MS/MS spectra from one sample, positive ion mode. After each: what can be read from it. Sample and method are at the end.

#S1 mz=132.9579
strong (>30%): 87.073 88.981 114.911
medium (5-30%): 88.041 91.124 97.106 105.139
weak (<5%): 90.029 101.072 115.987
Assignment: Likely inorganic or metal-containing ion. This scan alone may not settle the call. RT = 5.8 min

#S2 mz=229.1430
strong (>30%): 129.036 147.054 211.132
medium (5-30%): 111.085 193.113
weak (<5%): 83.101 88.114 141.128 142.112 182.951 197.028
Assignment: Ion C12H21O4+, likely [M+H]+ of C12H20O4; structure open. RT = 5.8 min.
Fragment ions: 211.132 C12H19O3+ loss of H2O

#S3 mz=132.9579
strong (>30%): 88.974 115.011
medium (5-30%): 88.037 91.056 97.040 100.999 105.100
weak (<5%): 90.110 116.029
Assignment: Likely inorganic or metal-containing ion. This scan alone may not settle the call. RT = 5.8 min

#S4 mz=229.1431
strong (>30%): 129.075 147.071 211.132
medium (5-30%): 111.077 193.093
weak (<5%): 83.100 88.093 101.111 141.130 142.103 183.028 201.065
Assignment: Best ion formula, uncertain: C12H21O4+. This scan alone may not settle the call. RT = 5.8 min.
Fragment ions: 211.132 C12H19O3+ loss of H2O

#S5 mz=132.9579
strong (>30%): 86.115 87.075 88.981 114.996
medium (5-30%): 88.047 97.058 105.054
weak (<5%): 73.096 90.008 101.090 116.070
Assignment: Likely inorganic or metal-containing ion. This scan alone may not settle the call. RT = 5.8 min

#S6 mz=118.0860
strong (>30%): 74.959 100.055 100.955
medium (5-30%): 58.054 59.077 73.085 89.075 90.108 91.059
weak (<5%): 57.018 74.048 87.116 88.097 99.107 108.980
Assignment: Best ion formula, uncertain: C5H12NO2+. Some main peaks are unassigned, so the spectrum may be mixed. RT = 5.8 min

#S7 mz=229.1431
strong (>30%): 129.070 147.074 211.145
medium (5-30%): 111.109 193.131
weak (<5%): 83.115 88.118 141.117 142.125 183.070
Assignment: Best ion formula, uncertain: C12H21O4+. This scan alone may not settle the call. Some main peaks are unassigned, so the spectrum may be mixed. RT = 5.8 min

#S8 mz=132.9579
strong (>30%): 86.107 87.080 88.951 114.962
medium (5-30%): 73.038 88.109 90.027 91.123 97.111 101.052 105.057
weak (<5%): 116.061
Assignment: Likely inorganic or metal-containing ion. This scan alone may not settle the call. RT = 5.8 min

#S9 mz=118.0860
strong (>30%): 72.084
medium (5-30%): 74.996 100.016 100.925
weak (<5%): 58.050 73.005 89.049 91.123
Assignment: Best ion formula, uncertain: C5H12NO2+. RT = 5.8 min

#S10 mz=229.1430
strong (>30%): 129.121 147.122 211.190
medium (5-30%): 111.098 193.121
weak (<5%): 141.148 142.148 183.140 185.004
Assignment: The ion is C12H21O4+. This scan alone may not settle the call. Some main peaks are unassigned, so the spectrum may be mixed. RT = 5.9 min

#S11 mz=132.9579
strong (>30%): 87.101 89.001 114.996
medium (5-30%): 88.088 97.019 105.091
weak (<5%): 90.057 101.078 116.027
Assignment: Likely inorganic or metal-containing ion. This scan alone may not settle the call. RT = 5.9 min

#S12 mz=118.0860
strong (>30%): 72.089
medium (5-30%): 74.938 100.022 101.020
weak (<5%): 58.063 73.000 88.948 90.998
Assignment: Best ion formula, uncertain: C5H12NO2+. Some main peaks are unassigned, so the spectrum may be mixed. RT = 5.9 min

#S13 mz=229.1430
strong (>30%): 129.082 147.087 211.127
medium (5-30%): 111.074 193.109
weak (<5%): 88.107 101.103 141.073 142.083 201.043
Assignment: Best ion formula, uncertain: C12H21O4+. This scan alone may not settle the call. Some main peaks are unassigned, so the spectrum may be mixed. RT = 5.9 min

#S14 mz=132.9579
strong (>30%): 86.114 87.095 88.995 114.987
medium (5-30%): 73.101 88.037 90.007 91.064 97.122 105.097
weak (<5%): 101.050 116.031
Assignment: Likely inorganic or metal-containing ion. This scan alone may not settle the call. RT = 5.9 min

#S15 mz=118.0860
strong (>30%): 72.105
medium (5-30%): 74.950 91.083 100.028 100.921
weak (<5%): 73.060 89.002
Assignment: Best ion formula, uncertain: C5H12NO2+. Some main peaks are unassigned, so the spectrum may be mixed. RT = 5.9 min

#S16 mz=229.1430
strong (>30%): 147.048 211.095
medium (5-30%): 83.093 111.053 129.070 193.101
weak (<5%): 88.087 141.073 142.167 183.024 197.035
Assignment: Best ion formula, uncertain: C12H21O4+. This scan alone may not settle the call. Some main peaks are unassigned, so the spectrum may be mixed. RT = 5.9 min

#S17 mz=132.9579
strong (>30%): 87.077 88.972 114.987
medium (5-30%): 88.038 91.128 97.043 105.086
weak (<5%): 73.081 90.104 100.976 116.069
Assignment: Likely inorganic or metal-containing ion. RT = 5.9 min

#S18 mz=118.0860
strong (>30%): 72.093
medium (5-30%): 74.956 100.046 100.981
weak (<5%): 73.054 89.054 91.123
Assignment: The ion is C5H12NO2+. RT = 5.9 min

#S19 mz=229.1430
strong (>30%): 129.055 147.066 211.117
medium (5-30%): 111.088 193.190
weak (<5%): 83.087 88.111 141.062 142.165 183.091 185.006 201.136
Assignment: The ion is C12H21O4+. This scan alone may not settle the call. Some main peaks are unassigned, so the spectrum may be mixed. RT = 5.9 min

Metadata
Source: Homo sapiens
Acquired on: LTQ Orbitrap Velos (Thermo Scientific)
Material: maternal plasma
Study: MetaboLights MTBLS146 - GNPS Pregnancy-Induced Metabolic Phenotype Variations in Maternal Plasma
